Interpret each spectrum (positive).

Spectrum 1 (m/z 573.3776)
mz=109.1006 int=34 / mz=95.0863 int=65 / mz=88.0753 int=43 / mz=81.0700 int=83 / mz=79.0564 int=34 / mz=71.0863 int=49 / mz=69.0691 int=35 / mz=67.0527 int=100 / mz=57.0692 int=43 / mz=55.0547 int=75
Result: Best ion formula, uncertain: C34H53O7+. Estimated probability 0.55. Retention time: 180 s.

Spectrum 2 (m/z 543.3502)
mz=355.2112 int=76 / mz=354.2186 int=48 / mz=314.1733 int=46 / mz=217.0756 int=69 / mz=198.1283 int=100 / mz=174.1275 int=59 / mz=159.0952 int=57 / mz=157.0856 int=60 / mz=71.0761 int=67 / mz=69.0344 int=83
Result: Low-mass fragments fit 174.1275 C12H16N+, 69.0344 C4H5O+. Retention time: 160 s.

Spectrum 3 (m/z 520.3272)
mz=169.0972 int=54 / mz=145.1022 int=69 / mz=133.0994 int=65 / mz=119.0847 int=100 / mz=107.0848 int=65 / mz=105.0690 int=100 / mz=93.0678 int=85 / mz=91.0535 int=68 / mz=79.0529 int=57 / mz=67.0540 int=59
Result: Composition C29H46NO7+; not identified further. This scan alone may not settle the call. Estimated probability 0.92. Retention time: 106 s.

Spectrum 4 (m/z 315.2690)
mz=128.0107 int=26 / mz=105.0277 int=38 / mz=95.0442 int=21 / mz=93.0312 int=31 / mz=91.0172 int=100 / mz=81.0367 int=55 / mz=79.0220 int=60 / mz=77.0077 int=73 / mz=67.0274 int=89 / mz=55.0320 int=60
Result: Best ion formula, uncertain: C22H35O+. This scan alone may not settle the call. Some main peaks are unassigned, so the spectrum may be mixed. Retention time: 126 s.

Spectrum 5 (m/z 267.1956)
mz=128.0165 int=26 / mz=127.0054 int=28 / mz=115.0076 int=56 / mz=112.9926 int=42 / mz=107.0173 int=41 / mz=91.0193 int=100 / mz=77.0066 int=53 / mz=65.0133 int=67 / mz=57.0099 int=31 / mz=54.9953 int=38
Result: Best ion formula, uncertain: C16H27O3+. This scan alone may not settle the call. Some main peaks are unassigned, so the spectrum may be mixed. Retention time: 130 s.

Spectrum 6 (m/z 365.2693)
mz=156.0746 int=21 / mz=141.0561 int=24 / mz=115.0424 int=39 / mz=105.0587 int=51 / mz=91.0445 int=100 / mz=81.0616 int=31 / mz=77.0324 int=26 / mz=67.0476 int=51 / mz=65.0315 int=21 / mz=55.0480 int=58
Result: Composition C22H37O4+; not identified further. This scan alone may not settle the call. Some main peaks are unassigned, so the spectrum may be mixed. Retention time: 86 s.

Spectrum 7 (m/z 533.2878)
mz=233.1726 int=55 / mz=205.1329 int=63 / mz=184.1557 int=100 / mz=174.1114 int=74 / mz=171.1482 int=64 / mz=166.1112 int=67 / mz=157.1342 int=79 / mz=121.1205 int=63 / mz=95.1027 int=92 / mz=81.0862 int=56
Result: Low-mass fragments fit 157.1342 C8H17N2O+. Retention time: 121 s.

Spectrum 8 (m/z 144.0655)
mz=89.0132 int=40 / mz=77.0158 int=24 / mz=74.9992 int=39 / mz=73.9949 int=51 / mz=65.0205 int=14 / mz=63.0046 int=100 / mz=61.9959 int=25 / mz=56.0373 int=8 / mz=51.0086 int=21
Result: Best ion formula, uncertain: C6H10NO3+. This scan alone may not settle the call. Some main peaks are unassigned, so the spectrum may be mixed. Retention time: 76 s.

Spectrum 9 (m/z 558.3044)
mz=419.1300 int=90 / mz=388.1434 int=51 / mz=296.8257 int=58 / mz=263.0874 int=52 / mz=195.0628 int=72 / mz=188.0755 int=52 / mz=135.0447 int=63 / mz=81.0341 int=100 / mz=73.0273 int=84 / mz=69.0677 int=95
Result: Low-mass fragments fit 73.0273 C3H5O2+. Retention time: 85 s.

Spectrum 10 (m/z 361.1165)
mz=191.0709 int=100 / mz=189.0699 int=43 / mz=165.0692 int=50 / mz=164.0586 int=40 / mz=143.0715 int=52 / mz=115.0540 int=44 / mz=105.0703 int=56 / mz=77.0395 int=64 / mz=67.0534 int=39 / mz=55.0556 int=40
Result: Low-mass fragments fit 115.0540 C9H7+, 105.0703 C8H9+, 55.0556 C4H7+. Ranked ion formulas (unconfirmed): C21H17N2O4+ (96% of fragment height). Retention time: 84 s.

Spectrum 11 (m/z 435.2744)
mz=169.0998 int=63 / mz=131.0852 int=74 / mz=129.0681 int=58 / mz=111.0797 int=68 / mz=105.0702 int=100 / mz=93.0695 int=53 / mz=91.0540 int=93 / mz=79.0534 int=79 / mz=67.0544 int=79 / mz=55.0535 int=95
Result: Low-mass fragments fit 105.0702 C8H9+, 67.0544 C5H7+, 55.0535 C4H7+. Ranked ion formulas (unconfirmed): C25H39O6+ (100% of fragment height). Retention time: 96 s.

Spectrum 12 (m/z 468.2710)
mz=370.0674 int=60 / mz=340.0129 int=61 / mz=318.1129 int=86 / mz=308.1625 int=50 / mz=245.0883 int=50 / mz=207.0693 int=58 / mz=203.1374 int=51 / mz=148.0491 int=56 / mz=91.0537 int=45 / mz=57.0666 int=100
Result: Best ion formula, uncertain: C26H39NNaO5+. This ion alone may not settle the call. Estimated probability 0.78. Retention time: 112 s.

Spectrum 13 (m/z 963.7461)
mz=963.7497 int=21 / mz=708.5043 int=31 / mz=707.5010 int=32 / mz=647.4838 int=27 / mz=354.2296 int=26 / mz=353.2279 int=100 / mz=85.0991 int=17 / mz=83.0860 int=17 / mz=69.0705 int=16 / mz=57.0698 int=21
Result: Low-mass fragments fit 83.0860 C6H11+, 69.0705 C5H9+, 57.0698 C4H9+. Retention time: 212 s.

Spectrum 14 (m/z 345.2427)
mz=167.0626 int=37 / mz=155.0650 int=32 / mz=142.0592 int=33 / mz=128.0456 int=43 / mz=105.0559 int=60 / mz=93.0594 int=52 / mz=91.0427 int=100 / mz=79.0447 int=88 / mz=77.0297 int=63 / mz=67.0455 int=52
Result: Best ion formula, uncertain: C22H33O3+. This scan alone may not settle the call. Some main peaks are unassigned, so the spectrum may be mixed. Retention time: 95 s.

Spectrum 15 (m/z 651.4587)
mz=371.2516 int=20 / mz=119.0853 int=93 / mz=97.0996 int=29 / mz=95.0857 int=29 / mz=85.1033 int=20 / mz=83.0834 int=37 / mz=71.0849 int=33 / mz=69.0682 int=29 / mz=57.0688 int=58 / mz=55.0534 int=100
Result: Low-mass fragments fit 119.0853 C9H11+, 57.0688 C4H9+, 55.0534 C4H7+. Retention time: 188 s.

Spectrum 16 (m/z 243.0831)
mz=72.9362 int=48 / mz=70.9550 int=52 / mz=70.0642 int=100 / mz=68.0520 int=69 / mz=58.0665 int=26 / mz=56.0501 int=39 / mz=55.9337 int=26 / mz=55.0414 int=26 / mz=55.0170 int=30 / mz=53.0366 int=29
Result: Low-mass fragments fit 70.0642 C4H8N+, 58.0665 C3H8N+, 55.0170 C3H3O+. Often a marker: 70.0642 (proline immonium); isomers are possible. Retention time: 31 s.

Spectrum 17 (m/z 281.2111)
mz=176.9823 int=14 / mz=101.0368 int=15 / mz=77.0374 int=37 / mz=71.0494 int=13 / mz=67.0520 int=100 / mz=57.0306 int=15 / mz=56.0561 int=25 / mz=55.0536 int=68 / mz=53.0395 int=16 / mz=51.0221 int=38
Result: Composition C17H29O3+; not identified further. This scan alone may not settle the call. Estimated probability 0.96. Retention time: 135 s.

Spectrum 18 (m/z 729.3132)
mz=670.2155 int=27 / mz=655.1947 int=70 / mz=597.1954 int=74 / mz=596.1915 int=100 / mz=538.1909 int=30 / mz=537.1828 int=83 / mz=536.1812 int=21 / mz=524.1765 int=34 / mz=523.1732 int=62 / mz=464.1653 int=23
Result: Best ion formula, uncertain: C34H45N6O12+. This scan alone may not settle the call. Estimated probability 0.57. Retention time: 100 s.
Structure candidates for C34H44N6O12 [M+H]+, most likely first: Cc1c2oc3c(C)ccc(C(=O)NC(C(=O)NC(C(=O)O)C(C)C)C(C)O)c3nc-2c(C(=O)NC(C(=O)NC(C(=O)O)C(C)C)C(C)O)c(N)c1=O: 0.26; other: 0.74

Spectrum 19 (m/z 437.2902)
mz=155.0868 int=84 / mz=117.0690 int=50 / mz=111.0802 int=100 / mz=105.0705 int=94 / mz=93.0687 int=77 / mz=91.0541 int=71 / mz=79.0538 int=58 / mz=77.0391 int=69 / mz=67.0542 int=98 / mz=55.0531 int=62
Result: Fragment formulas: 111.0802 C7H11O+, 67.0542 C5H7+. Best ion formula, uncertain: C25H41O6+. Estimated probability 0.87. Retention time: 87 s.

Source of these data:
Sample origin: Antarctic bacteria
Acquired on: Agilent QTOF
Treatment: lipopolysaccharide (LPS)
Medium: CGA
Dataset: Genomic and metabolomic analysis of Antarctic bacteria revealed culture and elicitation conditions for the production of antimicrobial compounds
Keywords: Metabolome, Antarctic, Bacteria
